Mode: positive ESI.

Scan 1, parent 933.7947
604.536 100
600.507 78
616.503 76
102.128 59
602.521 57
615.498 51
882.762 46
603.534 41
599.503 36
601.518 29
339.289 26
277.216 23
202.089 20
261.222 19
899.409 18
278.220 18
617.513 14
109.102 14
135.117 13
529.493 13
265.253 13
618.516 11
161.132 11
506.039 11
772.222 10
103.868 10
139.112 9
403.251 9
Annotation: Best ion formula, uncertain: C57H106NO8+. What was isolated is the M+1 isotope of that ion. Observed at 598 s. CE 23.

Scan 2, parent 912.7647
615.497 100 C39H67O5+
599.502 48 C39H67O4+
613.482 22 C39H65O5+
601.517 18 C39H69O4+
102.128 16
184.073 15 C9H12O4+•
617.512 13 C39H69O5+
597.484 8
279.231 7 C18H31O2+
614.485 7
600.507 5
894.727 5
616.503 4
769.600 4
277.216 4
598.490 3
261.222 3
337.275 3
102.124 3
353.270 3
895.734 3
772.616 3
618.354 2
742.603 2
489.357 2
743.611 2
263.236 2
848.712 2
Annotation: Best ion formula, uncertain: C57H102NO7+. Observed at 603 s. CE 23.

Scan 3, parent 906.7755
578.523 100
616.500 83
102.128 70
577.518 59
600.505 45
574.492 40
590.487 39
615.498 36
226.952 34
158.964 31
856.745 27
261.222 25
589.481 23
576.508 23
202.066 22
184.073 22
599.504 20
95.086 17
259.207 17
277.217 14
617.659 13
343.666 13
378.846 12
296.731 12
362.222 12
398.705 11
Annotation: Best ion formula, uncertain: C55H104NO8+. Observed at 593 s. CE 23.

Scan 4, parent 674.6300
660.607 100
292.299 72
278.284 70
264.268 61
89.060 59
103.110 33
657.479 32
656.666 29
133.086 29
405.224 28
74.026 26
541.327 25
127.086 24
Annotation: Unknown. Observed at 600 s. CE 23.

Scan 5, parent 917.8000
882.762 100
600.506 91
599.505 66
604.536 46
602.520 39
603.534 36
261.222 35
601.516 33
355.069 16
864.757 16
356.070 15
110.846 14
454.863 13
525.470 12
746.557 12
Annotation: Ion formula C57H106NO7+; adduct and structure open. What was isolated is the M+1 isotope of that ion. Observed at 607 s. CE 23.

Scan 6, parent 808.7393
102.128 100 C6H16N+
85.101 9 C6H13+
507.403 5
625.517 3
184.074 3
678.806 2
184.026 2
170.896 2
359.784 2
210.791 2
146.982 2
Annotation: Best ion formula, uncertain: C50H98NO6+. Observed at 601 s. CE 23.

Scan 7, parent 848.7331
547.435 100 C34H59O5+
549.451 84 C34H61O5+
605.549 49 C39H73O4+
491.371 37
551.468 28 C34H63O5+
659.599 24
575.467 23 C36H63O5+
548.439 10
209.154 9 C13H21O2+
102.127 8 C6H16N+
703.585 7
226.087 7 C14H12NO2+
227.910 6
192.028 6
397.143 6
Annotation: Best ion formula, uncertain: C52H98NO7+. This ion alone may not settle the call. Observed at 592 s. CE 23.

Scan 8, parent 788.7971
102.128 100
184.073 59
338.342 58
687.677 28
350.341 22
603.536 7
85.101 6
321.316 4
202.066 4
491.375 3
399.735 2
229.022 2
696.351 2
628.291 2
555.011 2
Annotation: Unassigned. Observed at 605 s. CE 23.

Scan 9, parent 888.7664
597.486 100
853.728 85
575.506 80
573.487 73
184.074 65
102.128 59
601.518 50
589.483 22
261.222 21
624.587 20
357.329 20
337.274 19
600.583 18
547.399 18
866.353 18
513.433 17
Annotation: Neutral losses: H2O + NH3 to 853.728. Observed at 590 s. CE 23.

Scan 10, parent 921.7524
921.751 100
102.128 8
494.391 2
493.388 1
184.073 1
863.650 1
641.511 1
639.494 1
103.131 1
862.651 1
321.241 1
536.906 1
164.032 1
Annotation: Best ion formula, uncertain: C57H102NaO7+. This ion alone may not settle the call. Observed at 599 s. CE 23.

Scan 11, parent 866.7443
493.388 100 C30H53O5+
567.462 69 C34H63O6+
603.535 68 C39H71O4+
831.709 58 C52H95O7+ (loss of H2O + NH3)
509.384 54 C30H53O6+
227.128 43 C12H19O4+
491.373 39
661.612 39 C43H81O4+
102.128 38 C6H16N+
577.513 31
575.501 28
584.468 27
549.489 25 C35H65O4+
174.907 20
677.173 19
541.759 17
Annotation: Best ion formula, uncertain: C52H100NO8+. Observed at 595 s. CE 23.

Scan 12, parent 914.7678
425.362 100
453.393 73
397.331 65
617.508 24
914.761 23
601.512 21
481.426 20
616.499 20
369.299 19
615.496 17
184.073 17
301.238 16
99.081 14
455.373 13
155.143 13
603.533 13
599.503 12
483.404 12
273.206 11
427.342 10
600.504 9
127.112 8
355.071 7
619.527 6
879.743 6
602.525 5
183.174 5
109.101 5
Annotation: Not annotated. Observed at 600 s. CE 23.

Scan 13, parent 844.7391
102.128 100
184.073 21 C9H12O4+•
659.597 12 C43H79O4+
562.453 7
721.640 4
604.536 4
159.929 3
441.150 3
162.900 3
331.696 3
Annotation: Best ion formula, uncertain: C53H98NO6+. Observed at 594 s. CE 23.

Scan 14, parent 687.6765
338.342 100 C22H44NO+
687.681 40 C45H87N2O2+ (precursor)
350.342 39 C23H44NO+
321.315 14 C22H41O+
303.305 4
645.589 3
670.651 3
431.087 2
432.088 2
339.346 2
430.089 1
Annotation: Tentatively N-[[[(Z)-docos-13-enoyl]amino]methyl]docos-13-enamide, CCCCCCCCC=CCCCCCCCCCCCC(=O)NCNC(=O)CCCCCCCCCCCC=CCCCCCCCC or a related isomer (C45H86N2O2, [M+H]+). Observed at 602 s. CE 23.

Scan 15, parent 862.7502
563.467 100 C35H63O5+
561.450 73 C35H61O5+
605.550 68 C39H73O4+
589.483 42 C37H65O5+
575.505 19 C37H67O4+
591.499 18 C37H67O5+
549.487 16 C35H65O4+
617.515 15 C39H69O5+
577.523 14
565.482 13 C35H65O5+
370.999 10
700.058 10
175.964 10
262.100 9
Annotation: Best ion formula, uncertain: C53H100NO7+. The call may need more than this one scan. Observed at 604 s. CE 23.

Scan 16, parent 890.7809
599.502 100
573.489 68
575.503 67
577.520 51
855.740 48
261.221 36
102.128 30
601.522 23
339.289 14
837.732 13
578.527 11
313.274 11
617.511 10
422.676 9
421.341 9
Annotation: Ion formula C55H104NO7+; adduct and structure open. Observed at 600 s. CE 23.

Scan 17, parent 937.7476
937.746 100 C57H102NaO8+ (precursor)
849.658 92 C52H90NaO7+ (loss of C5H12O)
919.736 34 C57H100NaO7+ (loss of H2O)
102.128 9
819.646 6 C51H88NaO6+
920.741 6
837.661 6
807.611 6 C49H84NaO7+
850.666 6
821.663 4 C51H90NaO6+
655.493 4
184.074 3
797.631 2
704.375 2
640.414 2
800.428 2
107.853 2
Annotation: Best ion formula, uncertain: C57H102NaO8+. Observed at 600 s. CE 23.

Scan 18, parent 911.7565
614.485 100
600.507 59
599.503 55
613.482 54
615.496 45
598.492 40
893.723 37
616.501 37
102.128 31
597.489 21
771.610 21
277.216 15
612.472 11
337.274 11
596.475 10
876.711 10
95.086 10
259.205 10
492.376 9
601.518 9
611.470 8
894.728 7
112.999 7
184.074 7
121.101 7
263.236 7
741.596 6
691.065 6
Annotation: No annotation. Observed at 603 s. CE 23.

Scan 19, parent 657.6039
657.602 100 C40H81O6+ (precursor)
639.591 24 C40H79O5+ (loss of H2O)
405.321 10 C22H45O6+
505.526 2
387.312 2
375.717 2
189.817 2
122.131 2
568.152 2
76.892 2
Annotation: Best ion formula, uncertain: C40H81O6+. Observed at 604 s. CE 23.

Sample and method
Species: Homo sapiens
Instrument: Thermo Orbitrap Exploris 240
Preparation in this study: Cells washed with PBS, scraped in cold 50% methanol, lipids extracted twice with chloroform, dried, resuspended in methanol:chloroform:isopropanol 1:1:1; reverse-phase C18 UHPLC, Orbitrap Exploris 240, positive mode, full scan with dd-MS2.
Sample: time: 72 hours post infection; material: cultured fibroblast cells; strain: HFF-hTERT fibroblasts; treatment: HCMV infection (TB40/E-GFP)
Title: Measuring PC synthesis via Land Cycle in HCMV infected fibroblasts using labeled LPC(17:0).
